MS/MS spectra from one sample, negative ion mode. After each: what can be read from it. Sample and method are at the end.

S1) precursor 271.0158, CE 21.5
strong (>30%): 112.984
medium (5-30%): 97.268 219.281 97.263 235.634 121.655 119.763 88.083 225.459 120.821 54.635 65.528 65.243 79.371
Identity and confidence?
Reads as inorganic or metal-containing ion. This scan alone may not settle the call. Confidence 0.78. Retention time: 17.7 min.

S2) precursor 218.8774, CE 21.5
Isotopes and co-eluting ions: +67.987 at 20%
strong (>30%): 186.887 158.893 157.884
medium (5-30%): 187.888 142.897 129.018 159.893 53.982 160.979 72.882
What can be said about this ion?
Reads as inorganic or metal-containing ion. Confidence 0.80. Retention time: 17.8 min.

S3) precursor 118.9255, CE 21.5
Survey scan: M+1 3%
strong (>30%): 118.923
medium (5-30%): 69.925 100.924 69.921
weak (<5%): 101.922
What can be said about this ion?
Reads as inorganic or metal-containing ion. Confidence 0.80. Retention time: 17.7 min.

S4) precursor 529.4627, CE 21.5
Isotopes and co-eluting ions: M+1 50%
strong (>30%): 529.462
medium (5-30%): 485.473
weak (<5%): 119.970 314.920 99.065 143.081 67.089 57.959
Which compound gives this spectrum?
Ion formula probably C35H61O3-. Retention time: 17.8 min.

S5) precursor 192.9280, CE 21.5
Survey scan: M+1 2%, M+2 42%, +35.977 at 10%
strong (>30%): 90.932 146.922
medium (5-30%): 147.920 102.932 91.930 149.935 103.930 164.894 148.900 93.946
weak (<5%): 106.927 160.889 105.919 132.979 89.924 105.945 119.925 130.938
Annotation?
Reads as inorganic or metal-containing ion. Confidence 0.80. Retention time: 17.8 min.

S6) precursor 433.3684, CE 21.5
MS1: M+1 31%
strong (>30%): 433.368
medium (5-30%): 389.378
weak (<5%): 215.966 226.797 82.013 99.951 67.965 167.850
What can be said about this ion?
The ion is C28H49O3-. Retention time: 17.8 min.

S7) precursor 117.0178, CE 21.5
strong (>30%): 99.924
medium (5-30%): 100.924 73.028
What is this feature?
Reads as inorganic or metal-containing ion. This scan alone may not settle the call. Confidence 0.78. The spectrum may be mixed. Retention time: 17.9 min.

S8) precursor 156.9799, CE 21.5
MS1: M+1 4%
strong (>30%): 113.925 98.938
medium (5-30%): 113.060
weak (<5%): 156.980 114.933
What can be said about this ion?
Reads as inorganic or metal-containing ion. Confidence 0.80. Retention time: 17.8 min.

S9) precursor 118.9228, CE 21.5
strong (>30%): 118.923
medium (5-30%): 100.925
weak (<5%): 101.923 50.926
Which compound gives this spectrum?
Reads as inorganic or metal-containing ion. This scan alone may not settle the call. Confidence 0.78. The spectrum may be mixed. Retention time: 17.8 min.

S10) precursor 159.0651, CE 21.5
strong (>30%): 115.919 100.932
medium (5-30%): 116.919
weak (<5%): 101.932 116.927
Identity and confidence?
Reads as inorganic or metal-containing ion. Confidence 0.80. The spectrum may be mixed. Retention time: 17.9 min.

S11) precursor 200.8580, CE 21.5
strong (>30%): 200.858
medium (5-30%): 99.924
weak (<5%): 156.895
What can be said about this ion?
Reads as inorganic or metal-containing ion. This scan alone may not settle the call. Confidence 0.78. Retention time: 17.8 min.

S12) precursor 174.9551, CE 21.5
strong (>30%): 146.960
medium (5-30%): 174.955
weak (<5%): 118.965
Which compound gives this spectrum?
Reads as calcium adduct ion (CaC3H3O6-). Confidence 0.89. Retention time: 17.8 min.

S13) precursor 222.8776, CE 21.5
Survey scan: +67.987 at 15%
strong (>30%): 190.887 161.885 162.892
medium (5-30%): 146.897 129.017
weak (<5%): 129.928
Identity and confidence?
Reads as inorganic or metal-containing ion. Confidence 0.80. Retention time: 17.8 min.

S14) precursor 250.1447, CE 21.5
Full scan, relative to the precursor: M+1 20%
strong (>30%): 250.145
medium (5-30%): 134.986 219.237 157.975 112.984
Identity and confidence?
Reads as inorganic or metal-containing ion. This scan alone may not settle the call. Confidence 0.78. Retention time: 17.8 min.

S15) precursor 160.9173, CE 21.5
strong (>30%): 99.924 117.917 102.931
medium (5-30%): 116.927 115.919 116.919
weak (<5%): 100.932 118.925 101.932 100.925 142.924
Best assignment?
Reads as inorganic or metal-containing ion. Confidence 0.80. The spectrum may be mixed. Retention time: 17.9 min.

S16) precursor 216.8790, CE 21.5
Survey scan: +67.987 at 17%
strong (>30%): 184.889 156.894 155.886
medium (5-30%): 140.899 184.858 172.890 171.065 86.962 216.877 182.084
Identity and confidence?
Reads as inorganic or metal-containing ion. Confidence 0.80. Retention time: 17.8 min.

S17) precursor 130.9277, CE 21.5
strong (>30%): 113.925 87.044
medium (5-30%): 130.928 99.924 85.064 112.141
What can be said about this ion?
Reads as inorganic or metal-containing ion. Confidence 0.80. The spectrum may be mixed. Retention time: 17.8 min.

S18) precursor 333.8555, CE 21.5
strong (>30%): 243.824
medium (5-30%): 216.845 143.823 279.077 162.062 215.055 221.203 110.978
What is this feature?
Reads as inorganic or metal-containing ion. Confidence 0.65. Retention time: 17.8 min.

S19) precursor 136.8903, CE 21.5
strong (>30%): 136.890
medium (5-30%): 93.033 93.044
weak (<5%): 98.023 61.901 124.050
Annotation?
Reads as inorganic or metal-containing ion. This scan alone may not settle the call. Confidence 0.78. Retention time: 17.8 min.

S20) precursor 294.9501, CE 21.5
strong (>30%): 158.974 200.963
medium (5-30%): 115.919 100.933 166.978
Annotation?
Reads as inorganic or metal-containing ion. Confidence 0.80. Retention time: 17.8 min.

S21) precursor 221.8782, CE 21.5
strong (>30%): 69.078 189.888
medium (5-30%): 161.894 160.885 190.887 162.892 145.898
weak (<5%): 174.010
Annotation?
Reads as inorganic or metal-containing ion. Confidence 0.80. Retention time: 17.8 min.

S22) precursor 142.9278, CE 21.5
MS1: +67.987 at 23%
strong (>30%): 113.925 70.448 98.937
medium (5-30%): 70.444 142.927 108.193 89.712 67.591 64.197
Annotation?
Reads as inorganic or metal-containing ion. This scan alone may not settle the call. Confidence 0.78. Retention time: 17.8 min.

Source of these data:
Sample origin: Solanum lycopersicum
Instrument: Thermo Q Exactive Plus Orbitrap
Preparation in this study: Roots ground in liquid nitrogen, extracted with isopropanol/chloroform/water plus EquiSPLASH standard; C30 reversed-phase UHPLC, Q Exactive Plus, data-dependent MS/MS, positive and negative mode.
Strain: Moneymaker
Treatment: hypoxia (48 h waterlogging)
Method: C30 reversed phase, negative mode
Extract: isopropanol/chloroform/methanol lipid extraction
Material: roots
Dataset: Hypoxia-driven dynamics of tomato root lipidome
